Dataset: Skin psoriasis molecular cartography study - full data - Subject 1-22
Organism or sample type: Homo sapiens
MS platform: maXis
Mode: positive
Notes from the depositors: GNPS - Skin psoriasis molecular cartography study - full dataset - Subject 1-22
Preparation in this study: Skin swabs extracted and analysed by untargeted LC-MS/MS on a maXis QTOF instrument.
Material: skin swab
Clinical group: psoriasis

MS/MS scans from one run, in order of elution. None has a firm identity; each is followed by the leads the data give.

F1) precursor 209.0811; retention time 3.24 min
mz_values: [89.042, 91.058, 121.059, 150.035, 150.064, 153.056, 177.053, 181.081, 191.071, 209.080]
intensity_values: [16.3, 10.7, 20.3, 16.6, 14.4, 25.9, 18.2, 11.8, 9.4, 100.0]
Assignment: Tentative composition C11H13O4+.

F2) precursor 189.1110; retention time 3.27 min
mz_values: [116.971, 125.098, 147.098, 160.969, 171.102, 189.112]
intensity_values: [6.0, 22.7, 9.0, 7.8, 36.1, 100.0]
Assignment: Ion formula C9H17O4+; adduct and structure open. A better scan would help confirm this.

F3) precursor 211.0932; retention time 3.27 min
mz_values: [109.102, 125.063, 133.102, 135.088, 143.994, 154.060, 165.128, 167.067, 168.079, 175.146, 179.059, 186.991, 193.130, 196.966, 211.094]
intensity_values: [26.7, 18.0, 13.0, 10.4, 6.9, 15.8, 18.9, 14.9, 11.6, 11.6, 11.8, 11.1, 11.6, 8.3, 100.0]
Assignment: Tentative composition C9H16NaO4+. A better scan would help confirm this.

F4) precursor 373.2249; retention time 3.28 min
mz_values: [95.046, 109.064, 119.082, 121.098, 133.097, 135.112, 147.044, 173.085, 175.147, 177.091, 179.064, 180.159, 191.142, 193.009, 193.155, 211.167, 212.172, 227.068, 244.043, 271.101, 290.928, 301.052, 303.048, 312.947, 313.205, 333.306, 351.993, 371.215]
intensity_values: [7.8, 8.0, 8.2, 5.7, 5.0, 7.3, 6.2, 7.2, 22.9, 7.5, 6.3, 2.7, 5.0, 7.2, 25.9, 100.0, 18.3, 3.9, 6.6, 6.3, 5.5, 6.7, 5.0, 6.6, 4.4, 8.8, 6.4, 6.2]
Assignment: Likely formula C19H32O7 ([M+H]+, ion C19H33O7+). A better scan would help confirm this. (p = 0.81).
Peak assignments: 109.064 C7H9O+; 147.044 C9H7O2+; 175.147 C13H19+; 177.091 C11H13O2+; 191.142 C13H19O+; 211.167 C13H23O2+

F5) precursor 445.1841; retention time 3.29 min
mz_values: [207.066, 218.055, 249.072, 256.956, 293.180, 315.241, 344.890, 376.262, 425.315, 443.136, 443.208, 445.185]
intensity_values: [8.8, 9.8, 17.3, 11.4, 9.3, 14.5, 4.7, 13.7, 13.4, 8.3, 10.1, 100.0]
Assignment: Tentative composition C22H30NaO8+. A better scan would help confirm this.

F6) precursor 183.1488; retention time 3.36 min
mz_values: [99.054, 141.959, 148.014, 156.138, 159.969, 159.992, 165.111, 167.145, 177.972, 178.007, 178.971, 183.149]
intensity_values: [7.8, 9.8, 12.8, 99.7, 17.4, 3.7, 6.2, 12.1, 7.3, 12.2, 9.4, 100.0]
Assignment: Likely formula C10H18N2O ([M+H]+, ion C10H19N2O+). A better scan would help confirm this. (p = 0.91).
Peak assignments: 156.138 C9H18NO+ (loss of HCN); 183.149 C10H19N2O+ precursor

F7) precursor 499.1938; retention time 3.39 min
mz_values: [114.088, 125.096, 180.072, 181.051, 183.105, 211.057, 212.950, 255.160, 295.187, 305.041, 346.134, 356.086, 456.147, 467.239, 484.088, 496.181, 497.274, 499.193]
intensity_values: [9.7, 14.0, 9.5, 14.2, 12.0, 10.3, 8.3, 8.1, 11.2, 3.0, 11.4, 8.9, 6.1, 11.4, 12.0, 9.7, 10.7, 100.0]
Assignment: Tentative composition C25H32NaO9+. This ion alone may not settle the call.

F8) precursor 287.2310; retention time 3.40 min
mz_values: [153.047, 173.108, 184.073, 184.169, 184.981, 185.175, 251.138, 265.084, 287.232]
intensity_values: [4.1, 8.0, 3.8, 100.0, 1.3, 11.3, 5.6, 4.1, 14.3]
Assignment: [M+H]+ of C15H30N2O3; best candidate, uncertain: carboxymethyl-dimethyl-[3-(octanoylamino)propyl]azanium, CCCCCCCC(=O)NCCC[N+](C)(C)CC(=O)[O-]. A better scan would help confirm this. (p = 0.66).
Chance of each structure for C15H30N2O3 [M+H]+: carboxymethyl-dimethyl-[3-(octanoylamino)propyl]azanium, CCCCCCCC(=O)NCCC[N+](C)(C)CC(=O)[O-]: 66%; something else: 34%
Peak assignments: 184.169 C11H22NO+; 287.232 C15H31N2O3+ precursor

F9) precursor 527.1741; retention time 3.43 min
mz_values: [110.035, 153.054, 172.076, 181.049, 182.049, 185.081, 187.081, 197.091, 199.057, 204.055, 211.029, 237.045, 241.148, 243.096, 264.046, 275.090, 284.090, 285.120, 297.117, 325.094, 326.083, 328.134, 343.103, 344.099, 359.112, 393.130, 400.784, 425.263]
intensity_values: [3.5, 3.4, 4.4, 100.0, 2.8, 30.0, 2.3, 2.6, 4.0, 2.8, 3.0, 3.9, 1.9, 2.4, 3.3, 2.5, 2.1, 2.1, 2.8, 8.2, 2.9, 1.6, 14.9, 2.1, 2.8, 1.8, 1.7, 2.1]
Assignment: [M+H]+ of C24H30O13; a weak lead is COc1cc(C(=O)OCC2OC(Oc3cc(OC)c(OC)c(OC)c3)C(O)C(O)C2O)cc(OC)c1O or something close to it. Class: Tannins. (p = 0.52).
Chance of each structure for C24H30O13 [M+H]+: COc1cc(C(=O)OCC2OC(Oc3cc(OC)c(OC)c(OC)c3)C(O)C(O)C2O)cc(OC)c1O: 12%; COc1cc(OC)c(OC2OC(COC(=O)c3cc(OC)c(O)c(OC)c3)C(O)C(O)C2O)c(OC)c1 (in silico): 4%; something else: 84%
Peak assignments: 181.049 C9H9O4+; 185.081 C9H13O4+; 325.094 C15H17O8+; 343.103 C15H19O9+

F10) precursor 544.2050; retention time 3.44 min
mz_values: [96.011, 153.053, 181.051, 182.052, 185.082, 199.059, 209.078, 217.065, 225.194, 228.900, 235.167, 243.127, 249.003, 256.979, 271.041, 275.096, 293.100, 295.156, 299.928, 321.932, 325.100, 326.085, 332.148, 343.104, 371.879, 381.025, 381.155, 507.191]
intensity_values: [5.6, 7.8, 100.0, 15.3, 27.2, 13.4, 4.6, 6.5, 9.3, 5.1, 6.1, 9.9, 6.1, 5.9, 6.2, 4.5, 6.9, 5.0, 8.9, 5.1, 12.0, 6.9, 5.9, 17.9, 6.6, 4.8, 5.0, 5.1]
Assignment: Ion formula C24H34NO13+; adduct and structure open. Class: Tannins. A better scan would help confirm this. (p = 0.95).
Peak assignments: 181.051 C12H7NO+•; 185.082 C9H13O4+; 199.059 C9H11O5+; 217.065 C16H9O+; 235.167 C15H23O2+; 275.096 C8H19O10+; 293.100 C15H17O6+; 326.085 C14H16NO8+; 332.148 C18H22NO5+; 343.104 C15H19O9+; 381.155 C19H25O8+

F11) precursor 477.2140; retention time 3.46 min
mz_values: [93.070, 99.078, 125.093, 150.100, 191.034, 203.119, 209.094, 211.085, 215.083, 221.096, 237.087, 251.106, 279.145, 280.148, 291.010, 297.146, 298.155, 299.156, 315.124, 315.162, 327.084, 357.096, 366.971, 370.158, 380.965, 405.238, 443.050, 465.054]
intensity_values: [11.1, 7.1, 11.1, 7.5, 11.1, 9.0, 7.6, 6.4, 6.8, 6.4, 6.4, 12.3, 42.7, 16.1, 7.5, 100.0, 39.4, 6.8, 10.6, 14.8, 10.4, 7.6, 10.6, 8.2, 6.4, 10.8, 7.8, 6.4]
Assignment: Likely formula C25H32O9 ([M+H]+, ion C25H33O9+). A better scan would help confirm this. (p = 0.73).
Peak assignments: 93.070 C7H9+; 191.034 C10H7O4+; 221.096 C16H13O+; 251.106 C17H15O2+; 279.145 C12H23O7+; 297.146 C19H21O3+; 298.155 C19H22O3+•; 315.124 C18H19O5+

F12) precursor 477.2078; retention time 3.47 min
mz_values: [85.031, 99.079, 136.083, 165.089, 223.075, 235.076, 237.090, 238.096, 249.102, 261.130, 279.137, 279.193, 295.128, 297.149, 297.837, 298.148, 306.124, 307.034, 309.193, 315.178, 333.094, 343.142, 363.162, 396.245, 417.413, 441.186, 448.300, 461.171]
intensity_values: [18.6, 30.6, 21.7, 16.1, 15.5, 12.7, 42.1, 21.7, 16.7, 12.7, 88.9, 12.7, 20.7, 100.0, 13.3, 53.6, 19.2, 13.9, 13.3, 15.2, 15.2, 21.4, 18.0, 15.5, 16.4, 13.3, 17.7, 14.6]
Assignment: Ion formula C25H33O9+; adduct and structure open. A better scan would help confirm this.

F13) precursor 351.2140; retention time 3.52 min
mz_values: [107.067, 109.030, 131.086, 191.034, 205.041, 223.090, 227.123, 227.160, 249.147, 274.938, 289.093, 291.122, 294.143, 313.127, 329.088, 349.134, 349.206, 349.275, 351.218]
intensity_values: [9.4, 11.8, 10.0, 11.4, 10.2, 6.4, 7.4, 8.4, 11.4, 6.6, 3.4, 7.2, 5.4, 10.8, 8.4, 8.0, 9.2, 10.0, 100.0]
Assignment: Tentative composition C20H31O5+. A better scan would help confirm this.

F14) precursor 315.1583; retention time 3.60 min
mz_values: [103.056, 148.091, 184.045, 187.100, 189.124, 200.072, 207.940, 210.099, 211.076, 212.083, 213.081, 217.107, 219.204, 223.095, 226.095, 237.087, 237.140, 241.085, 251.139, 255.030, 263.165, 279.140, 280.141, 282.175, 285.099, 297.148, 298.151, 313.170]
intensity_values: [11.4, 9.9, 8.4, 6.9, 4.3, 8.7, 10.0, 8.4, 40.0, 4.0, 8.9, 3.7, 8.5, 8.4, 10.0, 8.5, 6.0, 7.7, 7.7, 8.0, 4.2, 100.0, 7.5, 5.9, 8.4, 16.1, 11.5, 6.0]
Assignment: Likely formula C19H22O4 ([M+H]+, ion C19H23O4+). (p = 0.83).
Peak assignments: 211.076 C14H11O2+; 223.095 C12H15O4+ (loss of C7H8); 241.085 C15H13O3+ (loss of C4H10O); 279.140 C19H19O2+ (loss of 2 H2O); 297.148 C19H21O3+ (loss of H2O)

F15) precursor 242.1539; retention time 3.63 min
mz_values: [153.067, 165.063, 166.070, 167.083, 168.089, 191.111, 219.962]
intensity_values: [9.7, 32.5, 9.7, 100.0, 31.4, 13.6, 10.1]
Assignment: Ion formula C16H20NO+; adduct and structure open. A better scan would help confirm this. Some main peaks are unassigned, so the spectrum may be mixed.
